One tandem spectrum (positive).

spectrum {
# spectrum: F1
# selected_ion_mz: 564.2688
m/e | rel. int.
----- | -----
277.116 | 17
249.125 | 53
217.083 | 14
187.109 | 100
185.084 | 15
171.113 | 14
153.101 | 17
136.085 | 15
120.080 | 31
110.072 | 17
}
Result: Best ion formula, uncertain: C26H38N5O9+. This scan alone may not settle the call. RT = 2.8 min.
Candidates for C26H37N5O9 [M+H]+, with the chance of each: CC(NC(=O)C1CCCN1C(=O)C(NC(=O)C(Cc1ccccc1)NC(=O)C(N)CCC(=O)O)C(C)O)C(=O)O (in silico) (0.11); none of these (0.89)
Annotated peaks: 217.083 C8H13N2O5+; 187.109 C8H15N2O3+; 171.113 C8H15N2O2+; 110.072 C5H8N3+

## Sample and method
Sample origin: Homo sapiens
Mass spectrometer: maXis
Study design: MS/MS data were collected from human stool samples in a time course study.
Material: stool
Method: maXis instrument, MS/MS
Data set: Human Stool Study from Human Stool
Tags: Human, Time Course, Stool
